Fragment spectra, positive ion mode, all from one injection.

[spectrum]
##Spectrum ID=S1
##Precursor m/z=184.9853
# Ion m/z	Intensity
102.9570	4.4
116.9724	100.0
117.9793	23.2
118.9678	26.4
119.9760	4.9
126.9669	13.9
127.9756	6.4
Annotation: Likely inorganic or metal-containing ion. (p = 0.80). Elutes at 11.9 min.

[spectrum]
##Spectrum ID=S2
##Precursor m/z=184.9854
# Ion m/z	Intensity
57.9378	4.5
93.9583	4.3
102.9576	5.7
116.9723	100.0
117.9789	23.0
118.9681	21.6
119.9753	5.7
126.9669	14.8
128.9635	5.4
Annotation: Likely inorganic or metal-containing ion. (p = 0.80). Elutes at 11.4 min.

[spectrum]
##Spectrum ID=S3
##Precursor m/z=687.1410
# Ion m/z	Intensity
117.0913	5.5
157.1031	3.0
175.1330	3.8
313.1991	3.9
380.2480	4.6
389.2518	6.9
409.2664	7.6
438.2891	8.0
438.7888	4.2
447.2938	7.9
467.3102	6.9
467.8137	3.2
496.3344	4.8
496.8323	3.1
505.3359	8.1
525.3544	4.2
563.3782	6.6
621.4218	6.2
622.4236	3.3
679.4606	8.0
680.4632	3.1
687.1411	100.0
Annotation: Small ions: 117.0913 C6H13O2+. Elutes at 11.6 min.

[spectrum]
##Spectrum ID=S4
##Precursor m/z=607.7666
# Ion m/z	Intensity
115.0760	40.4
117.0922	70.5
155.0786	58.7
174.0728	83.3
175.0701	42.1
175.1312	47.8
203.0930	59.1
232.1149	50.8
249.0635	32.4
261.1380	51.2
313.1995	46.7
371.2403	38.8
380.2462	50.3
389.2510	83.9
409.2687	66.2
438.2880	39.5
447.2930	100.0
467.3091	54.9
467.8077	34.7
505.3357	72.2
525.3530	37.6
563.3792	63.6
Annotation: Small ions: 115.0760 C6H11O2+. Elutes at 10.5 min.

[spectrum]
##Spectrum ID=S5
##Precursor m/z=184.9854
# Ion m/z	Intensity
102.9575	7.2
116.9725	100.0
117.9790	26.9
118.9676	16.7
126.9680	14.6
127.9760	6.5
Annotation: Likely inorganic or metal-containing ion. (p = 0.80). Elutes at 11.8 min.

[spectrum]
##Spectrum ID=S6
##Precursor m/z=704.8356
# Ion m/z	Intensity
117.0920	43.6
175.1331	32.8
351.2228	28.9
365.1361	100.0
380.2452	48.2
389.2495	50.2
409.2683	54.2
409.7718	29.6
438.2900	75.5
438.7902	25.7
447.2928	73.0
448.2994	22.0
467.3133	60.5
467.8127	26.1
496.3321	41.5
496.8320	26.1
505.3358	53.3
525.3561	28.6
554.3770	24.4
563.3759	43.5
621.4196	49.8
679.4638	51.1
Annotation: Small ions: 117.0920 C6H13O2+. Elutes at 11.9 min.

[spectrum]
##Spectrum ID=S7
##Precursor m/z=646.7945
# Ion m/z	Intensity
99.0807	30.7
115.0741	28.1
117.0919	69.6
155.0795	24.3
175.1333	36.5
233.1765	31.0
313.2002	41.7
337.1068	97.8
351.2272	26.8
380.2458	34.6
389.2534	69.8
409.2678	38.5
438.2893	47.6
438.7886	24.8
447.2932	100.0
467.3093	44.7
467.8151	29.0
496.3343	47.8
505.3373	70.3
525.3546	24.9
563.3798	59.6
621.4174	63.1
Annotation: Small ions: 117.0919 C6H13O2+, 99.0807 C6H11O+. Elutes at 10.9 min.

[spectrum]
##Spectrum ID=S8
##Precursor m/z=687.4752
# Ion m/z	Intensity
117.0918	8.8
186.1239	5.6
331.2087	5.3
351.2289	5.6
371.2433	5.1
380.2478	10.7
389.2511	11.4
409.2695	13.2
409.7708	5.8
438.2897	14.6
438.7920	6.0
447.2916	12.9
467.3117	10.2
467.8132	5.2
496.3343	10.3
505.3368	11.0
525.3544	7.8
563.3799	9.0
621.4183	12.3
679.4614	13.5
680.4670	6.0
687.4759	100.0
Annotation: Small ions: 117.0918 C6H13O2+. Elutes at 11.5 min.

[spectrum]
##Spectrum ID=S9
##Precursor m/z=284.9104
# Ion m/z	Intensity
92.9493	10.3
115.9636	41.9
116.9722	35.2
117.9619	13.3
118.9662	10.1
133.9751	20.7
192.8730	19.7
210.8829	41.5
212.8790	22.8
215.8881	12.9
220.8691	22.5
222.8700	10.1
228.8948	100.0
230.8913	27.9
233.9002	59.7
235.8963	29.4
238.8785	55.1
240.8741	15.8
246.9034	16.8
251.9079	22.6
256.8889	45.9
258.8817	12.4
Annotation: Likely inorganic or metal-containing ion. (p = 0.80). Elutes at 11.9 min.

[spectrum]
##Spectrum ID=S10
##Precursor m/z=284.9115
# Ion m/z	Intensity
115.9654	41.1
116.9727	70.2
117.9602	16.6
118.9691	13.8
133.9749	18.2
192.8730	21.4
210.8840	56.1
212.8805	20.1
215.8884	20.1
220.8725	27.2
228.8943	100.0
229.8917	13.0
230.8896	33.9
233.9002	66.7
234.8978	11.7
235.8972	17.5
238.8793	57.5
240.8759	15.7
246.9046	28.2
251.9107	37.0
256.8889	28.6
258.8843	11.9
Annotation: Likely inorganic or metal-containing ion. (p = 0.80). Elutes at 11.4 min.

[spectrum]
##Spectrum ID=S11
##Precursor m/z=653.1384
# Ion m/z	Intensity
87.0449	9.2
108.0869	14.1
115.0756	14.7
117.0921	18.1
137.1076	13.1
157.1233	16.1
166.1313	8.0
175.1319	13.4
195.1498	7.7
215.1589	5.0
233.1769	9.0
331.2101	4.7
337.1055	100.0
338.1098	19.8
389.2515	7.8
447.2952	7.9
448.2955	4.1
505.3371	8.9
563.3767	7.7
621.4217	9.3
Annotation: Small ions: 157.1233 C9H17O2+, 137.1076 C8H13N2+, 117.0921 C6H13O2+, 115.0756 C6H11O2+, 87.0449 C4H7O2+. Elutes at 11.3 min.

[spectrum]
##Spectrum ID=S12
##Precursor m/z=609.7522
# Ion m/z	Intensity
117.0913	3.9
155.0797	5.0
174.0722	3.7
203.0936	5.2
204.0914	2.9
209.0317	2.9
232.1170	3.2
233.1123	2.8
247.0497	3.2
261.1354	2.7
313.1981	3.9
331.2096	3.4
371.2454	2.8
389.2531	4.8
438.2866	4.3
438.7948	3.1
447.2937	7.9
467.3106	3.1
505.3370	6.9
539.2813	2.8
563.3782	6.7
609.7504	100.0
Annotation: Small ions: 117.0913 C6H13O2+. Elutes at 10.5 min.

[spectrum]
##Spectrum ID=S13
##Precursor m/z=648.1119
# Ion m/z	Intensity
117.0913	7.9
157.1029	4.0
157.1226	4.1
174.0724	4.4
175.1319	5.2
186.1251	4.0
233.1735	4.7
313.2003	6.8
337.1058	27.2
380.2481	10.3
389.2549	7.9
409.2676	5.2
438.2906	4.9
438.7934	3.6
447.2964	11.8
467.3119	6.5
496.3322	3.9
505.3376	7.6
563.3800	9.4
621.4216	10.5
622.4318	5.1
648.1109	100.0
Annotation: Small ions: 157.1226 C9H17O2+, 117.0913 C6H13O2+. Elutes at 11.1 min.

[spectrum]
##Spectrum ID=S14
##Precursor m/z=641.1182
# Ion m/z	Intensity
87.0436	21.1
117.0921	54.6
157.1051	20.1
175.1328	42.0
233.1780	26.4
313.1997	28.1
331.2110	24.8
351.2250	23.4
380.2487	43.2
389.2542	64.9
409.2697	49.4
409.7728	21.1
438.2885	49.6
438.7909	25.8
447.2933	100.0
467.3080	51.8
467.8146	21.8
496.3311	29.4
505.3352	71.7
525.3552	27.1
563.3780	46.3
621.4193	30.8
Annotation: Small ions: 87.0436 C4H7O2+. Elutes at 11.0 min.

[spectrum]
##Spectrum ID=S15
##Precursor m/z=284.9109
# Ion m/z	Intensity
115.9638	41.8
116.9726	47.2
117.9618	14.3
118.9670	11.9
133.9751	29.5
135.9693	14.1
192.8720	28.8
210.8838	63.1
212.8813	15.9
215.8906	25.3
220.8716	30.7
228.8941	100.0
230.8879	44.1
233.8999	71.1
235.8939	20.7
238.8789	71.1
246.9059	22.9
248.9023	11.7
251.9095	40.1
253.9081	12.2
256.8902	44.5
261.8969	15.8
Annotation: Likely inorganic or metal-containing ion. (p = 0.80). Elutes at 10.9 min.

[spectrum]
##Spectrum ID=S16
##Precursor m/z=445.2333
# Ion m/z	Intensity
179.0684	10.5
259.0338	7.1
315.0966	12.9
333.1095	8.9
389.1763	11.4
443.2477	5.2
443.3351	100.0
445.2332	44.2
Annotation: Best ion formula, uncertain: C20H39NaO7P+. Some main peaks are unassigned, so the spectrum may be mixed. Elutes at 11.0 min.

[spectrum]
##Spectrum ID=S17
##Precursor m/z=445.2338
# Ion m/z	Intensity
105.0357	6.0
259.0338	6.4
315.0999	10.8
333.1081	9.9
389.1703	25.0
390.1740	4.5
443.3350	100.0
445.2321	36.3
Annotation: Best ion formula, uncertain: C20H39NaO7P+. Some main peaks are unassigned, so the spectrum may be mixed. Elutes at 10.4 min.

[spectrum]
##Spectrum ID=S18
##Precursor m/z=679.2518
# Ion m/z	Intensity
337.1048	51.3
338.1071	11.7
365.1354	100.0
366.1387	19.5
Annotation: Formula candidates: C26H44N2NaO17+ (96% of fragment height). Elutes at 12.5 min.

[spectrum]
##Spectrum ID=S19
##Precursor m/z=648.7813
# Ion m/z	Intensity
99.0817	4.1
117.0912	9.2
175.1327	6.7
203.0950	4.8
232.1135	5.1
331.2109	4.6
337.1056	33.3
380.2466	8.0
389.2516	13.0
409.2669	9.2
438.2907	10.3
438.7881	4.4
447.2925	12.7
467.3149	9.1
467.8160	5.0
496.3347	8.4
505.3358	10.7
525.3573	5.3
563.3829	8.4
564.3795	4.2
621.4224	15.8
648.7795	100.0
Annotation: Small ions: 117.0912 C6H13O2+. Elutes at 10.9 min.

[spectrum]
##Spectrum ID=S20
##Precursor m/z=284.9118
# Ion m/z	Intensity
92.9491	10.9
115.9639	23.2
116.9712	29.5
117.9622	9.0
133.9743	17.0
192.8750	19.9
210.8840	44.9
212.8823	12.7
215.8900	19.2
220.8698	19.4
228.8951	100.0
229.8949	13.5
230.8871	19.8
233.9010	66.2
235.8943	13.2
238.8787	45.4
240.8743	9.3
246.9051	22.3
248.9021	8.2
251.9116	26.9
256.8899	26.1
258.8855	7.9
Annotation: Likely inorganic or metal-containing ion. (p = 0.80). Elutes at 10.4 min.

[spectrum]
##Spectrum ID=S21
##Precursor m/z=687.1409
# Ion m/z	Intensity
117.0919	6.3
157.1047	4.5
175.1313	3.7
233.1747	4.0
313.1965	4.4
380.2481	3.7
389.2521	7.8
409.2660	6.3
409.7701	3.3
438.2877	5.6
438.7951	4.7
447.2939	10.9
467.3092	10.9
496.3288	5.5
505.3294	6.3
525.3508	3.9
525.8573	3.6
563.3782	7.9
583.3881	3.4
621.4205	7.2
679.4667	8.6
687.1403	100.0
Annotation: Small ions: 117.0919 C6H13O2+. Elutes at 11.4 min.

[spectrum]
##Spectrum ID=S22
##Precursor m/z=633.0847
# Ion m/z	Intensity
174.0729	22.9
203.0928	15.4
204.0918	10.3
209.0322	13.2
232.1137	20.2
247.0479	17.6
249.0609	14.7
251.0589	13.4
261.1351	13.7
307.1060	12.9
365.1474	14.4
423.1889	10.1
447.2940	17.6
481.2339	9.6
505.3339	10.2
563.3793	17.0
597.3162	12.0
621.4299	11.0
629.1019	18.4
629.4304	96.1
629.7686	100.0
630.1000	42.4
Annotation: Unknown. Elutes at 10.7 min.

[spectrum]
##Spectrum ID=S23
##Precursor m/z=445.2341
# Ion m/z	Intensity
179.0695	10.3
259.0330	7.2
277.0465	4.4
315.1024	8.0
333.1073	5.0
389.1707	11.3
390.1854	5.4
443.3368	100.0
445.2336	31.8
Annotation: Best ion formula, uncertain: C20H39NaO7P+. Another ion of the same compound would help confirm this. Some main peaks are unassigned, so the spectrum may be mixed. Elutes at 10.4 min.

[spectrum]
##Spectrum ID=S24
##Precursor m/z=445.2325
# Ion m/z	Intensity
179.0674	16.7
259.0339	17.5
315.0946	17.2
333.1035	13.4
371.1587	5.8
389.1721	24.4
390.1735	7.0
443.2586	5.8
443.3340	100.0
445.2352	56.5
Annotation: Best ion formula, uncertain: C20H39NaO7P+. Another ion of the same compound would help confirm this. Elutes at 12.0 min.

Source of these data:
Source: Homo sapiens
Instrument: maXis
Preparation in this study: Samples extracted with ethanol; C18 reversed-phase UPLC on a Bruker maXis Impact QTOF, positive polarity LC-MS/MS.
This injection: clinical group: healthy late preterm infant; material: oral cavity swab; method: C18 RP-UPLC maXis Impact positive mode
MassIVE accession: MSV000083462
